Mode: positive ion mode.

{"spectrum": 1, "precursor": 179.1070, "precursor_charge": "1+", "msms": [[137.0602,9999,"C8H9O2+ (loss of C3H6)"],[91.0549,6269,"C7H7+ (loss of C4H8O2)"],[152.0707,3156],[81.0707,2900,"C6H9+ (loss of C5H6O2)"],[133.1017,2780,"C10H13+ (loss of CH2O2)"],[95.0862,2429,"C7H11+ (loss of C4H4O2)"],[105.0706,2329,"C8H9+ (loss of C3H6O2)"],[151.0761,2248,"C9H11O2+ (loss of C2H4)"],[162.0897,2182],[161.1078,2174],[85.0291,2164,"C4H5O2+ (loss of C7H10)"],[161.0960,2085,"C11H13O+ (loss of H2O)"],[123.0809,1857,"C8H11O+ (loss of C3H4O)"],[179.1063,1767,"C11H15O2+ precursor"],[119.0861,1665,"C9H11+ (loss of C2H4O2)"],[137.0963,1665,"C9H13O+ (loss of C2H2O)"],[121.0654,1638,"C8H9O+ (loss of C3H6O)"],[119.0498,1560,"C8H7O+ (loss of C3H8O)"]]}
Result: Ion C11H15O2+, likely [M+H]+ of C11H14O2; structure open. Confidence 0.81. Eluted at 6.9 min.

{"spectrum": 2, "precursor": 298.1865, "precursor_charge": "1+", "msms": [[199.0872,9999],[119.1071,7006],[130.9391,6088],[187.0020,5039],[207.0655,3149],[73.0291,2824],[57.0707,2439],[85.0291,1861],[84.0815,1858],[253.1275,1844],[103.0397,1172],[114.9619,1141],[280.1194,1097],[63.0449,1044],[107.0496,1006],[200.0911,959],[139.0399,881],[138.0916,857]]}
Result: Low-mass fragments fit 119.1071 C6H15O2+, 85.0291 C4H5O2+, 84.0815 C5H10N+, 73.0291 C3H5O2+, 63.0449 C2H7O2+, 57.0707 C4H9+. Commonly read as 84.0815 (lysine or pipecolate immonium), though other structures fit. Eluted at 6.9 min.

{"spectrum": 3, "precursor": 156.1022, "precursor_charge": "1+", "msms": [[86.0972,9999,"C5H12N+ (loss of C3H2O2)"],[128.1075,1837,"C7H14NO+ (loss of CO)"],[139.0872,1169],[69.0708,1005,"C5H9+ (loss of C3H5NO2)"],[87.1005,950],[156.1024,791,"C8H14NO2+ precursor"],[110.0607,539,"C6H8NO+ (loss of C2H6O)"],[97.0655,514,"C6H9O+ (loss of C2H5NO)"],[95.0611,490],[96.0531,490],[124.0480,485],[121.0765,386],[110.0718,377],[138.0558,367],[139.0759,307],[71.0500,299],[109.0767,293],[111.0811,290]]}
Result: Ion C8H14NO2+, likely [M+H]+ of C8H13NO2; structure open. Confidence 0.83. Eluted at 6.9 min.

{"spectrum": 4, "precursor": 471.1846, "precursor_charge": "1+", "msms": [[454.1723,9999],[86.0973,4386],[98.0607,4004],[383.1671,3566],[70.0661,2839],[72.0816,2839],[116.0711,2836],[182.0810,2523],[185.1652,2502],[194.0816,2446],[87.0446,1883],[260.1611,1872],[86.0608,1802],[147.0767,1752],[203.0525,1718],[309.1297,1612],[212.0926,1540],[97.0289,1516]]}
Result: Low-mass fragments fit 116.0711 C5H10NO2+, 98.0607 C5H8NO+, 97.0289 C5H5O2+, 87.0446 C4H7O2+, 86.0973 C5H12N+, 86.0608 C4H8NO+, 72.0816 C4H10N+. Commonly read as 86.0973 (leucine or isoleucine immonium), though other structures fit. Eluted at 6.9 min.

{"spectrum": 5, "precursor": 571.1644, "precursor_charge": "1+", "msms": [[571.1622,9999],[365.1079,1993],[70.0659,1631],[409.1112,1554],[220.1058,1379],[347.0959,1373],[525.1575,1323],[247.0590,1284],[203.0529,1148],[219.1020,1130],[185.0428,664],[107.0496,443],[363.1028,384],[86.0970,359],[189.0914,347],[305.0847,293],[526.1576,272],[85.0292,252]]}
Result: Mass differences fit C12H20O10 to 247.0590. Low-mass fragments fit 107.0496 C7H7O+, 86.0970 C5H12N+, 85.0292 C4H5O2+, 70.0659 C4H8N+. Commonly read as 86.0970 (leucine or isoleucine immonium), 70.0659 (proline immonium), though other structures fit. Eluted at 6.9 min.

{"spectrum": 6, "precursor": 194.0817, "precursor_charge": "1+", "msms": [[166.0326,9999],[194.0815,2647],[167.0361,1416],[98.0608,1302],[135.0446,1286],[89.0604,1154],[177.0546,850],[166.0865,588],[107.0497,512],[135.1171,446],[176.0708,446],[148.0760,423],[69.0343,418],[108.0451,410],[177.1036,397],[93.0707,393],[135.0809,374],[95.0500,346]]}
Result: Ion C10H12NO3+, likely [M+H]+ of C10H11NO3; structure open. Eluted at 6.9 min.

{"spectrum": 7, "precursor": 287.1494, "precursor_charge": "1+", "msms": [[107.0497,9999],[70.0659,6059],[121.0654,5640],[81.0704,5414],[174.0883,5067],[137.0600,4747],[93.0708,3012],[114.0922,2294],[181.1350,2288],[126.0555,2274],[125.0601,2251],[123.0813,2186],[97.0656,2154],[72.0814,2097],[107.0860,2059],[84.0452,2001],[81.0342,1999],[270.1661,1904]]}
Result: Mass differences fit C6H12O6 to 107.0860. Low-mass fragments fit 126.0555 C6H8NO2+, 125.0601 C7H9O2+, 123.0813 C8H11O+, 121.0654 C8H9O+, 114.0922 C6H12NO+, 107.0860 C8H11+, 107.0497 C7H7O+, 97.0656 C6H9O+, 93.0708 C7H9+, 84.0452 C4H6NO+, 81.0704 C6H9+, 81.0342 C5H5O+, 72.0814 C4H10N+, 70.0659 C4H8N+. Commonly read as 84.0452 (glutamate or glutamine fragment), 70.0659 (proline immonium), though other structures fit. Eluted at 6.9 min.

{"spectrum": 8, "precursor": 359.2294, "precursor_charge": "1+", "msms": [[70.0660,9999,"C4H8N+"],[247.1119,5346],[72.0817,2362,"C4H10N+"],[86.0972,1900,"C5H12N+"],[127.0396,1315,"C6H7O3+"],[85.0293,1180,"C4H5O2+"],[197.1172,982],[145.0500,964,"C6H9O4+"],[97.0292,758,"C5H5O2+"],[211.1449,756,"C11H19N2O2+"],[231.0504,698],[228.1365,596],[69.0344,573,"C4H5O+"],[163.0605,491,"C6H11O5+"],[131.0499,481,"C9H7O+"],[249.0608,474],[107.0500,463,"C7H7O+"],[312.1227,443]]}
Result: Ion C16H31N4O5+, likely [M+H]+ of C16H30N4O5; structure open. This scan alone may not settle the call. Confidence 0.87. Eluted at 6.9 min.

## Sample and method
Organism: Cyrtopodium glutiniferum
MS platform: Q Exactive Plus
Preparation in this study: Orchid extracts analysed on a Q Exactive Plus mass spectrometer.
Project: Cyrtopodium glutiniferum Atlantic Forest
